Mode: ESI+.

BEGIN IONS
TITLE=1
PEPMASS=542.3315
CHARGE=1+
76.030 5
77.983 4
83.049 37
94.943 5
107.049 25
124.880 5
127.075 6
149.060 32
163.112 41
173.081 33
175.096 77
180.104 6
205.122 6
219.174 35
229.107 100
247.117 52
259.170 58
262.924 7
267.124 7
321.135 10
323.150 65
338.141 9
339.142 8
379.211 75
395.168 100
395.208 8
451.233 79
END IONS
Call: Low-mass fragments fit 107.049 C7H7O+, 83.049 C5H7O+. No formula scored well. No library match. RT 5.0 min.

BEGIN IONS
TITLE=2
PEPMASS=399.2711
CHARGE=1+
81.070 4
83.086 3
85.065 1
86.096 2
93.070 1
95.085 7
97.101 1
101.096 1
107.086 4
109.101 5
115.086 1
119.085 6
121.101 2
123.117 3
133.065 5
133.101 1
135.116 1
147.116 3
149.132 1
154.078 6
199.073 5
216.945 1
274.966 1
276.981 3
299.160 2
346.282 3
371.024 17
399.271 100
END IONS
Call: Low-mass fragments fit 119.085 C9H11+, 109.101 C8H13+, 95.085 C7H11+. No formula scored well. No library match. RT 5.4 min.

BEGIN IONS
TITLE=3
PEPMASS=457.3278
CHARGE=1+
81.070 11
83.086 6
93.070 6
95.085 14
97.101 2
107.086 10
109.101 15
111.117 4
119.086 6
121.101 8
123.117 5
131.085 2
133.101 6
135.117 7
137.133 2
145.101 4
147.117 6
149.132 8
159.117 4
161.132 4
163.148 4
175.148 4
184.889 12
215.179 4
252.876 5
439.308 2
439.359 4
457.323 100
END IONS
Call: Low-mass fragments fit 109.101 C8H13+, 95.085 C7H11+, 81.070 C6H9+. No formula scored well. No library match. RT 6.7 min.

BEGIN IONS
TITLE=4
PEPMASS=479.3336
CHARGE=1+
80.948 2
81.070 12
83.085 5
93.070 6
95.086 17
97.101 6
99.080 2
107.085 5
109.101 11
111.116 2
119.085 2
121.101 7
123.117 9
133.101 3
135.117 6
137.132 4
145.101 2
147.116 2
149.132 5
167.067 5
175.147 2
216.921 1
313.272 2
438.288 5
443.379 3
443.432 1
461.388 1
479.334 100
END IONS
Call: Low-mass fragments fit 109.101 C8H13+, 95.086 C7H11+, 81.070 C6H9+. Formula candidates: C26H48NaO6+ (91% of fragment height); C28H47O6+ (87% of fragment height). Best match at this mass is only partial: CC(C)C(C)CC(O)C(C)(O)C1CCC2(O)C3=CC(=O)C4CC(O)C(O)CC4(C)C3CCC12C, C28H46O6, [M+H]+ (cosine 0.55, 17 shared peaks). RT 7.1 min.

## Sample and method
Organism or sample type: Homo sapiens
MS platform: Q Exactive
Preparation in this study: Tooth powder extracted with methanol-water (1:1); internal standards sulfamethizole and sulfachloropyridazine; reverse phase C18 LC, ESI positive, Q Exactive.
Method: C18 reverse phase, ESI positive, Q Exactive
Extract: methanol-water (1:1)
Clinical group: no disease reported
Material: tooth powder
Dataset: phase2 1000 teeth
Tags: Teeth, Stains
